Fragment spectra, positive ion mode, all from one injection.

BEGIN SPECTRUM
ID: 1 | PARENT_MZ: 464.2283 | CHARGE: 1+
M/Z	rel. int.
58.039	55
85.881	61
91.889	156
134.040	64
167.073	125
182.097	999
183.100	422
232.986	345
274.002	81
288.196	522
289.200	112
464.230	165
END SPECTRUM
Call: Tentative composition C24H34NO8+. A better scan would help confirm this. (p = 0.74). Eluted at 2.2 min.
Annotated peaks: 464.230 = C24H34NO8+ (precursor) | 288.196 = C18H26NO2+ loss of C6H8O6 | 182.097 = C13H12N+ | 167.073 = C12H9N+•

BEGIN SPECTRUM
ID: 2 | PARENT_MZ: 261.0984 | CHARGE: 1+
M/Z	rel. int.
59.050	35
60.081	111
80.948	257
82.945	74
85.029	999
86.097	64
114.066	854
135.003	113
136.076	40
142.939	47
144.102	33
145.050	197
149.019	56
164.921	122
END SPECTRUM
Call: Tentative composition C12H13N4O3+. This spectrum alone may not be enough to confirm it. (p = 0.81). Eluted at 0.4 min.
Annotated peaks: 136.076 = C8H10NO+ loss of C4H3N3O2 | 114.066 = C4H8N3O+ loss of C8H5NO2 | 85.029 = C4H5O2+ loss of C8H8N4O

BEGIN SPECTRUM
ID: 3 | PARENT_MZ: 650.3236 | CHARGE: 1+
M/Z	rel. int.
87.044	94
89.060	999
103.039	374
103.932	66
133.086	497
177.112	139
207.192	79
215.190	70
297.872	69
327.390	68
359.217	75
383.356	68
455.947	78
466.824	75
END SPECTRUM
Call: Fragments with one fitting formula: 133.086 C6H13O3+, 103.039 C4H7O3+, 89.060 C4H9O2+, 87.044 C4H7O2+. Formula: undetermined. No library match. Eluted at 2.4 min.

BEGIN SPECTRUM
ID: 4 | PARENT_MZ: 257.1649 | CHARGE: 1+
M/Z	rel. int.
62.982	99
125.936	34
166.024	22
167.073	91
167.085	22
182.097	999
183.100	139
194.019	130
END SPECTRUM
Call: Formula candidates: C16H21N2O+ 0.86. Top candidate: [M+H]+ of C16H20N2O. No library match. Eluted at 1.4 min.

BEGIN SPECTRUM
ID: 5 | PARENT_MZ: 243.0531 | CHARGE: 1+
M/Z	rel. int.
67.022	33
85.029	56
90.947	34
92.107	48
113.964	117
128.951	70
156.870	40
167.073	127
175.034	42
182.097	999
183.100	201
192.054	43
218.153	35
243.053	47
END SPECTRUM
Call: Ion formula C11H12KN2O2+; adduct and structure open. This ion alone may not settle the call. Some main peaks are unassigned, so the spectrum may be mixed. Eluted at 1.0 min.

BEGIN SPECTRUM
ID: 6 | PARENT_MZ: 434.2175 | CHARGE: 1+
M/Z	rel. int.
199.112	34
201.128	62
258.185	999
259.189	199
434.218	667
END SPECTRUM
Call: Tentatively dextrorphan O-glucuronide, CN1CCC23CCCCC2C1Cc1ccc(OC2OC(C(=O)O)C(O)C(O)C2O)cc13 or a related isomer (C23H31NO7, [M+H]+). Likely class: Morphinans. (p = 0.68). Eluted at 1.9 min.
Annotated peaks: 434.218 = C23H32NO7+ (precursor) | 258.185 = C17H24NO+ loss of C6H8O6 | 201.128 = C14H17O+
Structure candidates for C23H31NO7 [M+H]+, most likely first: dextrorphan O-glucuronide, CN1CCC23CCCCC2C1Cc1ccc(OC2OC(C(=O)O)C(O)C(O)C2O)cc13: 0.68 | C[N+]1(C2OC(C(=O)[O-])C(O)C(O)C2O)CCC23CCCCC2C1Cc1ccc(O)cc13 (in silico): 0.03 | other: 0.29

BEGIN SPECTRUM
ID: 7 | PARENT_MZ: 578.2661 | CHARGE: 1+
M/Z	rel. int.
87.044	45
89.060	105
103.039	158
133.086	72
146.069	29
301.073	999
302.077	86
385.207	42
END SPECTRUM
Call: Ion formula C22H44NO16+; adduct and structure open. Likely class: Organooxygen compounds. A better scan would help confirm this. (p = 0.97). Eluted at 2.3 min.
Annotated peaks: 385.207 = C16H33O10+ loss of C6H11NO6 | 301.073 = C19H11NO3+• | 133.086 = C6H13O3+ | 103.039 = C4H7O3+ | 89.060 = C4H9O2+ | 87.044 = C4H7O2+

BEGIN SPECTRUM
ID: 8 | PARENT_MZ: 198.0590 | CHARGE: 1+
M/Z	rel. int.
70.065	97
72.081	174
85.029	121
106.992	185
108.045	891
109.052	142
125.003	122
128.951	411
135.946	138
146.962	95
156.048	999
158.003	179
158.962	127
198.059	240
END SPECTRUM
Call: Tentative composition C9H12NO2S+. (p = 0.89). Eluted at 1.7 min.
Annotated peaks: 198.059 = C9H12NO2S+ (precursor) | 156.048 = C7H10NOS+ loss of C2H2O | 109.052 = C6H7NO+• | 108.045 = C6H6NO+ loss of C3H6OS | 85.029 = C4H5O2+ loss of C5H7NS | 70.065 = C4H8N+ loss of C5H4O2S

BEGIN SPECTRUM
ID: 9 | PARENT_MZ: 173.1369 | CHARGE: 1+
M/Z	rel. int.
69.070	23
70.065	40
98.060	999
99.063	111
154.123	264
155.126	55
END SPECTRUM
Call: Formula: undetermined. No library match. Eluted at 1.9 min.

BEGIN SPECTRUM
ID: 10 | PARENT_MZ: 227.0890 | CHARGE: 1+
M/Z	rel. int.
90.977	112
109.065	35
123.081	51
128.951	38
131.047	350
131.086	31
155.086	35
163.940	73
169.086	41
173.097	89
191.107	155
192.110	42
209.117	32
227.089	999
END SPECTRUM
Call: Ion formula C9H16NaO5+; adduct and structure open. This ion alone may not settle the call. Eluted at 2.3 min.

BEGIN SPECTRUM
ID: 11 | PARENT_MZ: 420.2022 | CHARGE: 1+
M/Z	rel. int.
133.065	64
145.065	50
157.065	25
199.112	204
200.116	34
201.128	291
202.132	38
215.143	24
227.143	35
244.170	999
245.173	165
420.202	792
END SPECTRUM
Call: Tentatively O=C(O)C1OC(Oc2ccc3c(c2)C24CCCCC2C(C3)NCC4)C(O)C(O)C1O or a related isomer (C22H29NO7, [M+H]+). Likely class: Morphinans. (p = 0.67). Eluted at 1.8 min.
Annotated peaks: 420.202 = C22H30NO7+ (precursor) | 244.170 = C16H22NO+ loss of C6H8O6 | 201.128 = C14H17O+ | 199.112 = C14H15O+ | 145.065 = C10H9O+ | 133.065 = C9H9O+
Structure candidates for C22H29NO7 [M+H]+, most likely first: O=C(O)C1OC(Oc2ccc3c(c2)C24CCCCC2C(C3)NCC4)C(O)C(O)C1O: 0.67 | O=C(O)C1OC(Oc2ccc3c(c2)C24CCNC(CC2)CC4CC3)C(O)C(O)C1O: 0.04 | other: 0.29

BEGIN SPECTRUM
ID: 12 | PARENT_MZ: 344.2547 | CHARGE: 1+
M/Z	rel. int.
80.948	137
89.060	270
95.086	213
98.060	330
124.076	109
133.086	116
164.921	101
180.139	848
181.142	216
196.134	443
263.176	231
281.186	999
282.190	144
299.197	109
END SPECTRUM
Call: Tentative composition C17H34N3O4+. (p = 0.57). Eluted at 2.0 min.
Annotated peaks: 299.197 = C15H27N2O4+ loss of C2H7N | 281.186 = C15H25N2O3+ loss of C2H9NO | 263.176 = C15H23N2O2+ loss of C2H11NO2 | 196.134 = C11H18NO2+ loss of C6H16N2O2 | 180.139 = C11H18NO+ loss of C6H16N2O3 | 124.076 = C7H10NO+ | 98.060 = C5H8NO+ | 95.086 = C7H11+

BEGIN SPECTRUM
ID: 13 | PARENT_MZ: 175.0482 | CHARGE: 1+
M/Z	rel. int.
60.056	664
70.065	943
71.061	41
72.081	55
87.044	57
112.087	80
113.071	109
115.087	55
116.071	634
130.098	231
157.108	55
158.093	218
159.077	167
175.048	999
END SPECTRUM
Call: Tentative composition C7H8N2NaO2+. This ion alone may not settle the call. Eluted at 0.4 min.

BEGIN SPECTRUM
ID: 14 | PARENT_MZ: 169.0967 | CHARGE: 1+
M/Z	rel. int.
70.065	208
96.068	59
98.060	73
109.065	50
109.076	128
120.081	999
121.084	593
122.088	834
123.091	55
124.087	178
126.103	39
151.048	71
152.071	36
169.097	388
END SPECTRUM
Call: Ion formula C8H13N2O2+; adduct and structure open. Eluted at 0.5 min.

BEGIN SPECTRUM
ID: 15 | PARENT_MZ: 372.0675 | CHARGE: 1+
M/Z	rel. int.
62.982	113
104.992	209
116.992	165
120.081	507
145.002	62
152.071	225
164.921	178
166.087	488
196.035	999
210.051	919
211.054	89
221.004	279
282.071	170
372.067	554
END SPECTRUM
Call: Precursor loses C6H8O6 to 196.035. Fragments with one fitting formula: 166.087 C9H12NO2+, 152.071 C8H10NO2+, 120.081 C8H10N+. Formula candidates: C15H19NO6PS+ 0.27. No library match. Eluted at 0.5 min.

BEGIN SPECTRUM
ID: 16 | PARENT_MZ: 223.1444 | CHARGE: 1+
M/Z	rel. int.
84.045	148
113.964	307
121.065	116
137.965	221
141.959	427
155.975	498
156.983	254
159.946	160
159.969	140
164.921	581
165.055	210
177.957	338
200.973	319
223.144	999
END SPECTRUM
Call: Tentative composition C12H19N2O2+. This ion alone may not settle the call. Some main peaks are unassigned, so the spectrum may be mixed. Eluted at 2.1 min.

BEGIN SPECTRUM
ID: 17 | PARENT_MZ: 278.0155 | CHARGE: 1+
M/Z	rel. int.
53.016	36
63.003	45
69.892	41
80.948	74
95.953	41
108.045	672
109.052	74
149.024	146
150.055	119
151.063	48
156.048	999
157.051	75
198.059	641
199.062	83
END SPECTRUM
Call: Tentatively 3-(methylthio)acetaminophen sulfate, CSc1cc(NC(C)=O)ccc1OS(=O)(=O)O or a related isomer (C9H11NO5S2, [M+H]+). Likely class: Organic sulfuric acids and derivatives. (p = 0.52). Eluted at 1.6 min.
Annotated peaks: 198.059 = C9H12NO2S+ loss of SO3 | 156.048 = C7H10NOS+ loss of C2H2O4S | 150.055 = C8H8NO2+ loss of CH4O3S2 | 149.024 = C8H5O3+ loss of CH7NO2S2 | 108.045 = C6H6NO+ loss of C3H6O4S2
Structure candidates for C9H11NO5S2 [M+H]+, most likely first: 3-(methylthio)acetaminophen sulfate, CSc1cc(NC(C)=O)ccc1OS(=O)(=O)O: 0.34 | other: 0.66

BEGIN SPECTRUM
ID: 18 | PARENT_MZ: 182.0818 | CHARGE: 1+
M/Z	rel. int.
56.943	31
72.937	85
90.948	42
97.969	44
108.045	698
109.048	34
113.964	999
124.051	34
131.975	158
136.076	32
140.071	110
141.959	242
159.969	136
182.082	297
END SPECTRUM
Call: Ion C9H12NO3+, likely [M+H]+ of C9H11NO3; structure open. Some main peaks are unassigned, so the spectrum may be mixed. Eluted at 1.2 min.

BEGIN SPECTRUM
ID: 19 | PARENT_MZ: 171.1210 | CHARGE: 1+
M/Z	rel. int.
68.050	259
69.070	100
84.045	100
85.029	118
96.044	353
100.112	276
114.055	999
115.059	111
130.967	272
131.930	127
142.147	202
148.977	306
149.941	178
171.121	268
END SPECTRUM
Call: Ion C9H16NO2+, likely [M+H]+ of C9H15NO2; structure open. The selected precursor is its M+1 isotope peak. (p = 0.74). Eluted at 0.7 min.

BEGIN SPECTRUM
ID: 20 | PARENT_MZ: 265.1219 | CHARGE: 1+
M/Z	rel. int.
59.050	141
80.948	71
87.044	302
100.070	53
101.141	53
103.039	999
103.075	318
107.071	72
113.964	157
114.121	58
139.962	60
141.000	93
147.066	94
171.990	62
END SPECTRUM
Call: Tentative composition C10H21N2O4S+. This ion alone may not settle the call. (p = 0.84). Eluted at 0.9 min.
Annotated peaks: 147.066 = C6H11O4+ loss of C4H10N2S | 141.000 = C6H5O2S+ loss of C4H16N2O2 | 113.964 = C3NO2S+ loss of C7H21NO2 | 107.071 = C4H11O3+ loss of C6H10N2OS | 103.075 = C5H11O2+ loss of C5H10N2O2S | 103.039 = C4H7O3+ loss of C6H14N2OS | 87.044 = C4H7O2+ loss of C6H14N2O2S | 59.050 = C3H7O+

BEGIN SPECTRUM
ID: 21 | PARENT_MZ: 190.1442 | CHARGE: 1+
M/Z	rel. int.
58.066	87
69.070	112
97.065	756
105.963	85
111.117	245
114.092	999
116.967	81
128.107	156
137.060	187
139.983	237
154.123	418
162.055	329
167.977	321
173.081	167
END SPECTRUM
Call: Tentative composition C9H20NO3+. (p = 0.78). Eluted at 1.4 min.
Annotated peaks: 154.123 = C9H16NO+ loss of 2 H2O | 128.107 = C7H14NO+ loss of C2H6O2 | 114.092 = C6H12NO+ loss of C3H8O2 | 111.117 = C8H15+ loss of CH5NO3 | 97.065 = C6H9O+ loss of C3H11NO2 | 69.070 = C5H9+ loss of C4H11NO3 | 58.066 = C3H8N+ loss of C6H12O3

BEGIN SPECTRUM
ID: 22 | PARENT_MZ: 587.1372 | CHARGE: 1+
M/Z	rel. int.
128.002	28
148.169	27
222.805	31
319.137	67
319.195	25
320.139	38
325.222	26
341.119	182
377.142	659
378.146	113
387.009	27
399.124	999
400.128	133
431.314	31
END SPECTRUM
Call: Tentative composition C26H28NaO14+. Eluted at 2.3 min.

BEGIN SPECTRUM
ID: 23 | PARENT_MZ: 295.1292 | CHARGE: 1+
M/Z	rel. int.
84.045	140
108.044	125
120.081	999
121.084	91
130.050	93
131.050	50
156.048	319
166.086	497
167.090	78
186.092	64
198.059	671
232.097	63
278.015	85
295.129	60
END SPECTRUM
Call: [M+H]+ of C14H18N2O5; best candidate, uncertain: Glutamylphenylalanine, NC(CCC(=O)NC(Cc1ccccc1)C(=O)O)C(=O)O. Likely class: Carboxylic acids and derivatives. (p = 0.56). Eluted at 1.7 min.
Annotated peaks: 295.129 = C14H19N2O5+ (precursor) | 232.097 = C13H14NO3+ loss of CH5NO2 | 186.092 = C12H12NO+ loss of C2H7NO4 | 166.086 = C9H12NO2+ loss of C5H7NO3 | 131.050 = C9H7O+ loss of C5H12N2O4 | 130.050 = C5H8NO3+ loss of C9H11NO2 | 120.081 = C8H10N+ loss of C6H9NO5 | 108.044 = C6H6NO+ loss of C8H13NO4 | 84.045 = C4H6NO+
Structure candidates for C14H18N2O5 [M+H]+, most likely first: Glutamylphenylalanine, NC(CCC(=O)NC(Cc1ccccc1)C(=O)O)C(=O)O: 0.56 | other: 0.44

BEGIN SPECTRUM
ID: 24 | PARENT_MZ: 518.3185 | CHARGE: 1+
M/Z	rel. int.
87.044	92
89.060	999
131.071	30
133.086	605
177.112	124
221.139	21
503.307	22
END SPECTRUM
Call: Ion C22H48NO12+, likely [M+NH4]+ of C22H44O12; structure open. (p = 0.85). Eluted at 2.6 min.
Annotated peaks: 177.112 = C8H17O4+ | 133.086 = C6H13O3+ | 89.060 = C4H9O2+ | 87.044 = C4H7O2+
Structure candidates, most likely first: COC(=O)CCOCCOCCOCCOCCOCCOCCOCCOCCOCCO as [M+NH4]+: 0.23 | NOCCOCCOCCOCCOCCOCCOCCOCCOCCOCCOCCO as [M+H]+: 0.22 | other: 0.55

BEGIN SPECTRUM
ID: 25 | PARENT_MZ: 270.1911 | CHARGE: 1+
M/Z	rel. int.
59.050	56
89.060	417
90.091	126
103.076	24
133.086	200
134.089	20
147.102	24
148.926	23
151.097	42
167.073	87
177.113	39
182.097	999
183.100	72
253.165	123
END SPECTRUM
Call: Ion formula C11H28NO6+; adduct and structure open. Some main peaks are unassigned, so the spectrum may be mixed. Eluted at 2.0 min.

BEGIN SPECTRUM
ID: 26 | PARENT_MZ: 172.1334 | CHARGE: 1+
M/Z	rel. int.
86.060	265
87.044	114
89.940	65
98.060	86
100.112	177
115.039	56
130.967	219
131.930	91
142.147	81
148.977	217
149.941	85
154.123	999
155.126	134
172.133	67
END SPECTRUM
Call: Likely gabapentin, NCC1(CC(=O)O)CCCCC1 or a close isomer (C9H17NO2, [M+H]+). (p = 0.75). Eluted at 1.3 min.
Annotated peaks: 172.133 = C9H18NO2+ (precursor) | 154.123 = C9H16NO+ loss of H2O | 100.112 = C6H14N+ loss of C3H4O2 | 98.060 = C5H8NO+ loss of C4H10O | 87.044 = C4H7O2+ loss of C5H11N | 86.060 = C4H8NO+ loss of C5H10O
Structure candidates for C9H17NO2 [M+H]+, most likely first: gabapentin, NCC1(CC(=O)O)CCCCC1: 0.39 | other: 0.61

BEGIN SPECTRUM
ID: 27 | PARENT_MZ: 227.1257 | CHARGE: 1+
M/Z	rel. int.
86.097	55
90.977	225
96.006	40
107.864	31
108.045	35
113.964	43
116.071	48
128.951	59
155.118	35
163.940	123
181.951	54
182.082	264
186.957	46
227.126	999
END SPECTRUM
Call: Reads as inorganic or metal-containing ion. A better scan would help confirm this. (p = 0.78). Eluted at 1.2 min.

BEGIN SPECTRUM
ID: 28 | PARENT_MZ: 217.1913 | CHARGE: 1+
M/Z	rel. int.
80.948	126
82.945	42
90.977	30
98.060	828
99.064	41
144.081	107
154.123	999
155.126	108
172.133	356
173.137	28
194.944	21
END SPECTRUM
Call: Tentative composition C11H25N2O2+. (p = 0.82). Eluted at 1.9 min.
Annotated peaks: 172.133 = C9H18NO2+ loss of C2H7N | 154.123 = C9H16NO+ loss of C2H9NO | 98.060 = C5H8NO+ loss of C6H17NO

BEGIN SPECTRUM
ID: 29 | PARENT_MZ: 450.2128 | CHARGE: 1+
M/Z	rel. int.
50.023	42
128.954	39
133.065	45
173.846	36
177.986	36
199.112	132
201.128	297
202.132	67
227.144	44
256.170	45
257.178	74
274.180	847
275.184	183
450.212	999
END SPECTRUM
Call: Ion C23H32NO8+, likely [M+H]+ of C23H31NO8; structure open. (p = 0.80). Eluted at 2.1 min.
Annotated peaks: 450.212 = C23H32NO8+ (precursor) | 274.180 = C17H24NO2+ loss of C6H8O6 | 256.170 = C17H22NO+ loss of C6H10O7 | 227.144 = C16H19O+ | 201.128 = C14H17O+ | 199.112 = C14H15O+ | 133.065 = C9H9O+
Structure candidates for C23H31NO8 [M+H]+, most likely first: C[N+]1([O-])CCC23CCCCC2C1Cc1ccc(OC2OC(C(=O)O)C(O)C(O)C2O)cc13 (in silico): 0.11 | CN1CCC23CCCCC2C1C(O)c1ccc(OC2OC(C(=O)O)C(O)C(O)C2O)cc13: 0.11 | other: 0.78

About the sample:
Sample origin: Homo sapiens
Instrument: Q Exactive
Study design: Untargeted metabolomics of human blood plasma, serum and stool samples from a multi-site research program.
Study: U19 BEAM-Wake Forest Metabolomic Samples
Keywords: Serum, Plasma, Fecal
